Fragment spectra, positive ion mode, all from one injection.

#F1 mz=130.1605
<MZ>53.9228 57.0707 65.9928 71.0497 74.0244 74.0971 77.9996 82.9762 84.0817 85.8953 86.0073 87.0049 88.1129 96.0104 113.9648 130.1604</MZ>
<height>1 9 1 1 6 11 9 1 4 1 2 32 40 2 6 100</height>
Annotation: Neutral losses: C3H6 to 88.1129, C4H8 to 74.0971. Ion formula C8H20N+; adduct and structure open. Likely class: Organonitrogen compounds. This scan alone may not settle the call. Retention time: 397 s.

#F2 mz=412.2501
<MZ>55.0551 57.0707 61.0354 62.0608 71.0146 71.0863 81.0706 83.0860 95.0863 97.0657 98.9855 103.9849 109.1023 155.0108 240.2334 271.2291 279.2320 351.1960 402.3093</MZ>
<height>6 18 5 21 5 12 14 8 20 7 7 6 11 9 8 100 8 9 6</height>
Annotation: Neutral losses: C2H8NO4P to 271.2291. Fragments: 271.2291 C16H31O3+, 95.0863 C7H11+, 62.0608 C2H8NO+, 57.0707 C4H9+. Probably LPE 13:0, C18H38NO7P, as [M+H]+. Retention time: 397 s.

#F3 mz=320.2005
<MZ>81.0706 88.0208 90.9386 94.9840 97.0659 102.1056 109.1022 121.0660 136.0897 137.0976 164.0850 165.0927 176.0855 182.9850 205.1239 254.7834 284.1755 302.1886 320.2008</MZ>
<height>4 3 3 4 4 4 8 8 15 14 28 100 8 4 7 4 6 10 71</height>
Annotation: Candidate ion formulas, none certain: C15H31NO4P+ 0.84. The first would be C15H30NO4P as [M+H]+. If C15H31NO4P+: peaks explained: 302.1886 C15H29NO3P+, 137.0976 C9H13O+, 109.1022 C8H13+. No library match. Retention time: 402 s.

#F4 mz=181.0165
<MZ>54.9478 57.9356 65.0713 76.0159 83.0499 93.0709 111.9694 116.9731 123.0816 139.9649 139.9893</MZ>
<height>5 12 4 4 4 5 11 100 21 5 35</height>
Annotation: Reads as inorganic or metal-containing ion. Retention time: 402 s.

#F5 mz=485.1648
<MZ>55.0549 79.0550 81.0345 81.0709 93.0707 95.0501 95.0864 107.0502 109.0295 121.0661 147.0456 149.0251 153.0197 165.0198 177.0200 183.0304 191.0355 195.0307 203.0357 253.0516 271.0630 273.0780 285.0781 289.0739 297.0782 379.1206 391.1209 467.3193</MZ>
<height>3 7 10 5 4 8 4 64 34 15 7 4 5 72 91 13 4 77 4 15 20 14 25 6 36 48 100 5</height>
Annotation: C29H25O7+; most likely C29H24O7 as [M+H]+. No structure assigned. Likely class: Diarylheptanoids. This scan alone may not settle the call. Retention time: 403 s.

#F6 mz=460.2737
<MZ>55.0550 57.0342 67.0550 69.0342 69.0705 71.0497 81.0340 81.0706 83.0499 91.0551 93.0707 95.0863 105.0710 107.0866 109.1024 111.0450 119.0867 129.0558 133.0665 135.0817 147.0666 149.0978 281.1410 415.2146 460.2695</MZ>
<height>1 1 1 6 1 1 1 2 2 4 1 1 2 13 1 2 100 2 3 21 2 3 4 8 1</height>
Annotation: Ion formula probably C26H38NO6+. This scan alone may not settle the call. Retention time: 403 s.

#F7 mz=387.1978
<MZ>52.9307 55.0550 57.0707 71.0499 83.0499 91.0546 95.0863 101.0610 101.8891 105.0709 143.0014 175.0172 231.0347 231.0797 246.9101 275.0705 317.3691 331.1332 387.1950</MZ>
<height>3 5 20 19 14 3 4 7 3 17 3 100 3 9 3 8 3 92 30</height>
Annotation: Neutral losses: C4H8 to 331.1332. Ion formula probably C21H27N2O5+. Retention time: 404 s.

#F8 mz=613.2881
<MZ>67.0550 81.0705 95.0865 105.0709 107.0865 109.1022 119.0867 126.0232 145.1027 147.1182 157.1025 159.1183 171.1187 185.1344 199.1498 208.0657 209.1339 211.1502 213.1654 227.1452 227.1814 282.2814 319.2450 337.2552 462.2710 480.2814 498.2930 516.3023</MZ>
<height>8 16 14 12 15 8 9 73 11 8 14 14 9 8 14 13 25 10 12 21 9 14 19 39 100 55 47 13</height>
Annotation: Tentatively 3-Sulfocholyltaurine, CC(CCC(=O)NCCS(=O)(=O)O)C1CCC2C3C(O)CC4CC(OS(=O)(=O)O)CCC4(C)C3CC(O)C12C or a related isomer (C26H45NO10S2, [M+NH4]+). Likely class: Steroids and steroid derivatives. Retention time: 404 s.
Candidates for C26H45NO10S2 [M+NH4]+, with the chance of each: 3-Sulfocholyltaurine, CC(CCC(=O)NCCS(=O)(=O)O)C1CCC2C3C(O)CC4CC(OS(=O)(=O)O)CCC4(C)C3CC(O)C12C (26%); CC(CCC(=O)NCCS(=O)(=O)O)C1CCC2C3C(OS(=O)(=O)O)CC4CC(O)CCC4(C)C3CC(O)C12C (16%); something else (58%)

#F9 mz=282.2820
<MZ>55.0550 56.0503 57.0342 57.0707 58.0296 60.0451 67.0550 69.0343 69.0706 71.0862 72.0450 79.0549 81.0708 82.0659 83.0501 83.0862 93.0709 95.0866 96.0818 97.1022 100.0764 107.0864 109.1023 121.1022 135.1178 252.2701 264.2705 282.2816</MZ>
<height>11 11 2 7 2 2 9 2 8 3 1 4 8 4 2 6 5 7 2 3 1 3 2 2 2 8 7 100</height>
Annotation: Neutral losses: H2O to 264.2705, CH2O to 252.2701. Ion formula probably C18H36NO+. This scan alone may not settle the call. Retention time: 405 s.

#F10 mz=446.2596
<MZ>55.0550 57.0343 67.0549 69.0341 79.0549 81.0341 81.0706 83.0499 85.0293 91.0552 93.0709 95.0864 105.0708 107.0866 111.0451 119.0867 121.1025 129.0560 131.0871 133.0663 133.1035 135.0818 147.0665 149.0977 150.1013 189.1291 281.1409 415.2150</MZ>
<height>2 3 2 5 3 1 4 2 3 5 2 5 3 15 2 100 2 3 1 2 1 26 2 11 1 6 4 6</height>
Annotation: C25H36NO6+; most likely C25H32O6 as [M+NH4]+. No structure assigned. Retention time: 405 s.
Candidates for C25H32O6 [M+NH4]+, with the chance of each: Cc1ccc(C2OC(C(O)CO)C3OC(c4ccc(C)c(C)c4)OC(C)C3O2)cc1C (13%); Cc1ccc(C2OC3COC(c4ccc(C(C)C)cc4)OC3C(C(O)CO)O2)cc1C (9%); Cc1ccc(C2OCC3OC(c4ccc(C(C)C)cc4)OC(C(O)CO)C3O2)cc1C (5%); something else (73%)

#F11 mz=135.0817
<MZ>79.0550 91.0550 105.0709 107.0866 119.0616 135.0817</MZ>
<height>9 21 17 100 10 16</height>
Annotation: Neutral losses: CO to 107.0866, CH2O to 105.0709. C9H11O+; most likely C9H10O as [M+H]+. No structure assigned. This scan alone may not settle the call. Retention time: 406 s.
Candidates for C9H10O [M+H]+, with the chance of each: 3,4-Dimethylbenzaldehyde, Cc1ccc(C=O)cc1C (12%); 2,4-Dimethylbenzaldehyde, Cc1ccc(C=O)c(C)c1 (6%); 3,5-Dimethylbenzaldehyde, Cc1cc(C)cc(C=O)c1 (4%); something else (78%)

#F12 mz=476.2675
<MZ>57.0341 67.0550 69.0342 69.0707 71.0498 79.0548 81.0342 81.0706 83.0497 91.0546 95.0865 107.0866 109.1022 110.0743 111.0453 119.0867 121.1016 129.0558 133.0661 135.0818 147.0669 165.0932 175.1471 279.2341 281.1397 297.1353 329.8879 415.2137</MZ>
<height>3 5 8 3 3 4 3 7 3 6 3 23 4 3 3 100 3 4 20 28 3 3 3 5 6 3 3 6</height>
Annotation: Ion formula probably C26H38NO7+. This scan alone may not settle the call. Retention time: 406 s.

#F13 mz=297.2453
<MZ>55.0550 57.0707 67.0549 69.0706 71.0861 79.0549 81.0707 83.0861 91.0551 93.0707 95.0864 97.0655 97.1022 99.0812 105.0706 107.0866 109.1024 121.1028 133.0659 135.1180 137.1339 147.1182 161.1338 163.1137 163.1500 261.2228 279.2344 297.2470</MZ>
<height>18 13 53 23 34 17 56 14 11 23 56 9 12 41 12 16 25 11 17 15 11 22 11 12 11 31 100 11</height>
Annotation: Neutral losses: H2O to 279.2344, 2 H2O to 261.2228. Ion formula C18H33O3+; adduct and structure open. This scan alone may not settle the call. Retention time: 407 s.

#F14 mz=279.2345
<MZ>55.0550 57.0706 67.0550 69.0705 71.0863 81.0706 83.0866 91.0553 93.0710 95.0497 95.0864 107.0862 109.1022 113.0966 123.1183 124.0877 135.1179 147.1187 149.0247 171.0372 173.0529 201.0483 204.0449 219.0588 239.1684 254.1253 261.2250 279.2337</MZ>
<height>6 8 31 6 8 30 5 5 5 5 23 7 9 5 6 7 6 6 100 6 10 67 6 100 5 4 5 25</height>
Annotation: Ion formula C18H31O2+; adduct and structure open. Retention time: 407 s.

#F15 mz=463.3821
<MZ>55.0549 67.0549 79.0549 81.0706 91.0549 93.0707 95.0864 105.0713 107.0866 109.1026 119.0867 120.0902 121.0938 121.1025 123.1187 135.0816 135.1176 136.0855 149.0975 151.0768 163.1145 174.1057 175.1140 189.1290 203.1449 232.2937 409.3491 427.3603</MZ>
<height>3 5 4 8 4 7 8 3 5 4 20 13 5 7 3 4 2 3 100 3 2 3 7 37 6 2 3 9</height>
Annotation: Ion formula probably C29H51O4+. This scan alone may not settle the call. Retention time: 408 s.

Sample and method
Source: Mus musculus
Instrument: Q Exactive
Title: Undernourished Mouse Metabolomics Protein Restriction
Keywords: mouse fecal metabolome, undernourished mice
